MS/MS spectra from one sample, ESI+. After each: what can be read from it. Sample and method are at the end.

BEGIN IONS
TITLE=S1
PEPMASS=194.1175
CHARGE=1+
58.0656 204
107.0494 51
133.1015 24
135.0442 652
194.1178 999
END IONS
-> Tentatively (4-carboxyphenyl)methyl-trimethylazanium, C[N+](C)(C)Cc1ccc(C(=O)O)cc1 (C11H16NO2, [M]+). Retention time: 312 s.
Fragment ions: 58.0656 C3H8N+; 107.0494 C7H7O+ loss of C4H9NO; 135.0442 C8H7O2+ loss of C3H9N; 194.1178 C11H16NO2+ precursor
Ranked candidates for C11H16NO2 [M]+: (4-carboxyphenyl)methyl-trimethylazanium, C[N+](C)(C)Cc1ccc(C(=O)O)cc1: 57%; (3-carboxyphenyl)methyl-trimethylazanium, C[N+](C)(C)Cc1cccc(C(=O)O)c1: 6%; none of these: 37%

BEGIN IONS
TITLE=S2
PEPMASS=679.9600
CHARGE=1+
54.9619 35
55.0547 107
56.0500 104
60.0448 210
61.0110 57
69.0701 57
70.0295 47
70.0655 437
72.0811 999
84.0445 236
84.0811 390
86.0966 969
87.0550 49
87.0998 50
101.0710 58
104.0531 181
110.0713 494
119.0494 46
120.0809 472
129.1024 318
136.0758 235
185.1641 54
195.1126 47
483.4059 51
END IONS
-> Low-mass fragments fit 136.0758 C8H10NO+, 120.0809 C8H10N+, 110.0713 C5H8N3+, 101.0710 C4H9N2O+, 86.0966 C5H12N+, 84.0811 C5H10N+, 84.0445 C4H6NO+, 72.0811 C4H10N+, 70.0655 C4H8N+, 69.0701 C5H9+, 60.0448 C2H6NO+, 56.0500 C3H6N+, 55.0547 C4H7+. No formula scored well. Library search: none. Retention time: 307 s.

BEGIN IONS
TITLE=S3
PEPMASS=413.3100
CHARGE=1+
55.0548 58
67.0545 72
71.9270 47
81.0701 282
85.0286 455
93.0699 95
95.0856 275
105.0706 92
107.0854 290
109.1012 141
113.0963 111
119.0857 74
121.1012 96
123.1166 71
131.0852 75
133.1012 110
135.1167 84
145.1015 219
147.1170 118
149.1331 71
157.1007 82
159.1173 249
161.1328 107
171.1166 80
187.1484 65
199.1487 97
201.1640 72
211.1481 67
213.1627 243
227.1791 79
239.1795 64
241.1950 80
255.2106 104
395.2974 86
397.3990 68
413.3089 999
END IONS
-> Low-mass fragments fit 171.1166 C13H15+, 161.1328 C12H17+, 159.1173 C12H15+, 149.1331 C11H17+, 147.1170 C11H15+, 145.1015 C11H13+, 135.1167 C10H15+, 133.1012 C10H13+, 131.0852 C10H11+, 123.1166 C9H15+, 121.1012 C9H13+, 119.0857 C9H11+, 113.0963 C7H13O+, 109.1012 C8H13+, 107.0854 C8H11+, 95.0856 C7H11+, 93.0699 C7H9+, 85.0286 C4H5O2+, 81.0701 C6H9+, 67.0545 C5H7+, 55.0548 C4H7+. No formula scored well. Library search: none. Retention time: 308 s.

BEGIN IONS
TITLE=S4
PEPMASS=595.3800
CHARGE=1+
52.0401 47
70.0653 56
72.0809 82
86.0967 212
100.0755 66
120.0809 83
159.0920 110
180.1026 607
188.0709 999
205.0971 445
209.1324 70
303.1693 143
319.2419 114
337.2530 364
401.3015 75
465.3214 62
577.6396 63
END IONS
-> Low-mass fragments fit 159.0920 C10H11N2+, 120.0809 C8H10N+, 100.0755 C5H10NO+, 86.0967 C5H12N+, 72.0809 C4H10N+, 70.0653 C4H8N+. No formula scored well. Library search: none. Retention time: 310 s.

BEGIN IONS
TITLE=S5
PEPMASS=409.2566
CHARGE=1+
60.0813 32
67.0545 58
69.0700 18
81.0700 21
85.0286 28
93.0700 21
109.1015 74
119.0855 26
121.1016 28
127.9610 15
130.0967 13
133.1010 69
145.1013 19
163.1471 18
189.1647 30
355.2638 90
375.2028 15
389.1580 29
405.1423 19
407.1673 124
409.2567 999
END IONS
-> Tentative composition C21H38NaO6+. Another ion of the same compound would help confirm this. Retention time: 309 s.
Fragment ions: 67.0545 C5H7+; 69.0700 C5H9+; 81.0700 C6H9+; 85.0286 C4H5O2+; 93.0700 C7H9+; 109.1015 C8H13+; 119.0855 C9H11+; 121.1016 C9H13+; 133.1010 C10H13+; 145.1013 C11H13+; 189.1647 C14H21+; 409.2567 C21H38NaO6+ precursor

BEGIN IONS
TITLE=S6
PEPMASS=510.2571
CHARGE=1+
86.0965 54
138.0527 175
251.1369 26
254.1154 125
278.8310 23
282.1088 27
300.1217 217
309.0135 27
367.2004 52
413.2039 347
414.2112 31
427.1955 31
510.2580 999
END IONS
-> Likely formula C26H37N3O6 ([M+Na]+, ion C26H37N3NaO6+). Retention time: 308 s.
Fragment ions: 86.0965 C5H12N+; 138.0527 C5H9NNaO2+; 251.1369 C11H20N2NaO3+; 254.1154 C14H17NNaO2+; 282.1088 C12H16N3O5+; 300.1217 C15H19NNaO4+; 367.2004 C20H28N2NaO3+; 413.2039 C21H30N2NaO5+ loss of C5H7NO; 510.2580 C26H37N3NaO6+ precursor

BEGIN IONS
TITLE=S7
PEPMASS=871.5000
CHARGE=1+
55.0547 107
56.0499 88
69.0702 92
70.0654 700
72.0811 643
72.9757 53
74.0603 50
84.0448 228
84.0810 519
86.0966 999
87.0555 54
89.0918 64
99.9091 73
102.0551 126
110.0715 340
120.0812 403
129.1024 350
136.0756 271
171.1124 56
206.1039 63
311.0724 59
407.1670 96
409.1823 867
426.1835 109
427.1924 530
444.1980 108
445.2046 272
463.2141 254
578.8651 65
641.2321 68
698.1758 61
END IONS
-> Low-mass fragments fit 136.0756 C8H10NO+, 120.0812 C8H10N+, 110.0715 C5H8N3+, 102.0551 C4H8NO2+, 87.0555 C3H7N2O+, 86.0966 C5H12N+, 84.0810 C5H10N+, 84.0448 C4H6NO+, 72.0811 C4H10N+, 70.0654 C4H8N+, 69.0702 C5H9+, 56.0499 C3H6N+, 55.0547 C4H7+. No formula scored well. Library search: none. Retention time: 308 s.

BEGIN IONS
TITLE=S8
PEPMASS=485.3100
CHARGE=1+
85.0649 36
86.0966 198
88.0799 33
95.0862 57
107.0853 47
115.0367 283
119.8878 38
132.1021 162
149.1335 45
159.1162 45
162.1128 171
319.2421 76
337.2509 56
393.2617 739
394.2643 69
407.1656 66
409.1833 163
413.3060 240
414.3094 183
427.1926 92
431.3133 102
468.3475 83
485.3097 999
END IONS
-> Low-mass fragments fit 162.1128 C7H16NO3+, 132.1021 C6H14NO2+, 107.0853 C8H11+, 95.0862 C7H11+, 86.0966 C5H12N+. No formula scored well. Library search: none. Retention time: 311 s.

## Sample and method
Species: Mus musculus
Mass spectrometer: Q Exactive
Extract: methanol-water (1:1)
Method: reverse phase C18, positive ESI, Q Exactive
Material: ileum
Data set: ABX 3D Mouse Plates 1-16
Tags: 3DMouse
